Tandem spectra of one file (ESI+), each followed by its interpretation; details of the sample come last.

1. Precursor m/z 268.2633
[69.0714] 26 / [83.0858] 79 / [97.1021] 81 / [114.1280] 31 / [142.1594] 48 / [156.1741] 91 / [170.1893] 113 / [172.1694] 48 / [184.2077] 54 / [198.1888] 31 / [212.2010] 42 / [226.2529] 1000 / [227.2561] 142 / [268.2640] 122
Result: Ion formula probably C17H34NO+. This spectrum alone may not be enough to confirm it. Observed at 7.7 min.
Annotated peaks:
- 83.0858: C6H11+
- 97.1021: C7H13+
- 142.1594: C9H20N+
- 156.1741: C10H22N+
- 172.1694: C10H22NO+ loss of C7H12
- 212.2010: C13H26NO+ loss of C4H8
- 226.2529: C15H32N+ loss of C2H2O
- 268.2640: C17H34NO+ (precursor)

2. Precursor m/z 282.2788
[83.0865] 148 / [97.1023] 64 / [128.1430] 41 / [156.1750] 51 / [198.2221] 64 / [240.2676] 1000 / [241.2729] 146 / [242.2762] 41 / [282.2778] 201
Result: The ion is C18H36NO+. This scan alone may not settle the call. Observed at 8.0 min.

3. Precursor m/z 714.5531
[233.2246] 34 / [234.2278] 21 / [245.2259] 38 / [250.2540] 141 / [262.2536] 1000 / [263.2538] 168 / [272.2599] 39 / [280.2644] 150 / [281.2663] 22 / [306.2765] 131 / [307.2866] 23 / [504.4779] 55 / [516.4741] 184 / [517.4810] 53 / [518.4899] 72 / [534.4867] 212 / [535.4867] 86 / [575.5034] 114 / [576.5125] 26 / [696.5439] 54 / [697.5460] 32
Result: Tentatively the lipid HexCer 34:2;O3 (C40H75NO9, [M+H]+). Observed at 9.5 min.
Annotated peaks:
- 250.2540: C17H32N+
- 262.2536: C18H32N+
- 280.2644: C18H34NO+
- 504.4779: C33H62NO2+
- 534.4867: C34H64NO3+
- 535.4867: C38H63O+
- 575.5034: C37H67O4+
- 696.5439: C40H74NO8+ loss of H2O

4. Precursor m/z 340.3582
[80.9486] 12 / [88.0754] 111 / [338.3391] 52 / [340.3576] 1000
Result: Likely formula C22H45NO ([M+H]+, ion C22H46NO+). This scan alone may not settle the call. Observed at 9.6 min.
Chance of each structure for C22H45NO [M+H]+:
- 4-octadecylmorpholine, CCCCCCCCCCCCCCCCCCN1CCOCC1, p=13%
- N-octadecylbutanamide, CCCCCCCCCCCCCCCCCCNC(=O)CCC, p=3%
- other, p=84%
Annotated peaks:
- 88.0754: C4H10NO+
- 340.3576: C22H46NO+ (precursor)

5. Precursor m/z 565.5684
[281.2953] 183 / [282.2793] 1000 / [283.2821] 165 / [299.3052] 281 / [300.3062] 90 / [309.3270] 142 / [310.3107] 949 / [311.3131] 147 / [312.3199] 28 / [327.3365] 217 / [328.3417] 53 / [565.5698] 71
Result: Likely N-[2-(hexadecanoylamino)ethyl]octadecanamide, CCCCCCCCCCCCCCCCCC(=O)NCCNC(=O)CCCCCCCCCCCCCCC or a close isomer (C36H72N2O2, [M+H]+). Observed at 10.1 min.
Chance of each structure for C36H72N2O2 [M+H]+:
- N-[2-(hexadecanoylamino)ethyl]octadecanamide, CCCCCCCCCCCCCCCCCC(=O)NCCNC(=O)CCCCCCCCCCCCCCC, p=73%
- other, p=27%
Annotated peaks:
- 281.2953: C18H37N2+
- 282.2793: C18H36NO+
- 299.3052: C18H39N2O+
- 309.3270: C20H41N2+
- 310.3107: C20H40NO+
- 327.3365: C20H43N2O+
- 565.5698: C36H73N2O2+ (precursor)

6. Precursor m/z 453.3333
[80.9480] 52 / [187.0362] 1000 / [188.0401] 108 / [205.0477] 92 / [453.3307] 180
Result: Ion formula probably C28H46NaO3+. Observed at 10.2 min.
Chance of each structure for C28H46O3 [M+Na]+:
- Cc1c(O)cc2c(c1C=O)OC(C)(CCCC(C)CCCC(C)CCCC(C)C)CC2, p=11%
- Cc1cc(O)c(C=O)c2c1OC(C)(CCCC(C)CCCC(C)CCCC(C)C)CC2, p=10%
- CC(=O)c1c(O)ccc2c1OC(C)(CCCC(C)CCCC(C)CCCC(C)C)CC2, p=6%
- CC(=O)c1cc2c(cc1O)OC(C)(CCCC(C)CCCC(C)CCCC(C)C)CC2, p=4%
- other, p=69%
Annotated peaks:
- 187.0362: C9H8NaO3+
- 453.3307: C28H46NaO3+ (precursor)

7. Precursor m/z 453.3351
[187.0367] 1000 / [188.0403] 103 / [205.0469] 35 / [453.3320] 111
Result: Ion formula probably C28H46NaO3+. Observed at 10.2 min.
Chance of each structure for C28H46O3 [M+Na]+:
- Cc1c(O)cc2c(c1C=O)OC(C)(CCCC(C)CCCC(C)CCCC(C)C)CC2, p=11%
- Cc1cc(O)c(C=O)c2c1OC(C)(CCCC(C)CCCC(C)CCCC(C)C)CC2, p=10%
- CC(=O)c1c(O)ccc2c1OC(C)(CCCC(C)CCCC(C)CCCC(C)C)CC2, p=6%
- CC(=O)c1cc2c(cc1O)OC(C)(CCCC(C)CCCC(C)CCCC(C)C)CC2, p=4%
- other, p=69%
Annotated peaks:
- 187.0367: C9H8NaO3+
- 453.3320: C28H46NaO3+ (precursor)

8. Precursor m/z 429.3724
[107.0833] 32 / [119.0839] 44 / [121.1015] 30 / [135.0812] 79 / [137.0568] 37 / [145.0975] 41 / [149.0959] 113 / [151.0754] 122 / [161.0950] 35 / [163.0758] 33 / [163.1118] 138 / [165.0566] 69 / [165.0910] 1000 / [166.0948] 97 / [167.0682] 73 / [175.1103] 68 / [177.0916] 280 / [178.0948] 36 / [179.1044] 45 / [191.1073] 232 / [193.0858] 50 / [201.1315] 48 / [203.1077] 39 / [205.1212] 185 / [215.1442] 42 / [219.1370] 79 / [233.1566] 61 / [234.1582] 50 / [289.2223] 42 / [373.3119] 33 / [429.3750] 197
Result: Ion formula probably C29H49O2+. Observed at 10.3 min.
Chance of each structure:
- Cc1c(C)c2c(c(C)c1O)C=CC(C)(CCCC(C)CCCC(C)CCCC(C)C)O2 as [M+H]+, p=30%
- Tocopherylquinone, CC1=C(C)C(=O)C(CCC(C)(O)CCCC(C)CCCC(C)CCCC(C)C)=C(C)C1=O as [M+H-H2O]+, p=7%
- other, p=63%
Annotated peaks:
- 135.0812: C9H11O+
- 149.0959: C10H13O+
- 151.0754: C9H11O2+
- 163.1118: C11H15O+
- 165.0910: C10H13O2+
- 177.0916: C11H13O2+
- 191.1073: C12H15O2+
- 215.1442: C15H19O+
- 429.3750: C29H49O2+ (precursor)

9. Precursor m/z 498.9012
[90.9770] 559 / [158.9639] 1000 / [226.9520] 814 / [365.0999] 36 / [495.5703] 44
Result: Likely salt cluster ion: C7H3O10F6Na6+. Observed at 12.2 min.

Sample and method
Source given for the study: food metagenome
Acquired on: maXis
Preparation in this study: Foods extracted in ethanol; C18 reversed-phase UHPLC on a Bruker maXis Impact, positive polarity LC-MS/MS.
Dose: 10x dilution
Extract: ethanol
Material: food
Method: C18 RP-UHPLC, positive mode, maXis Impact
Data set: FOOD Project - Plate 1
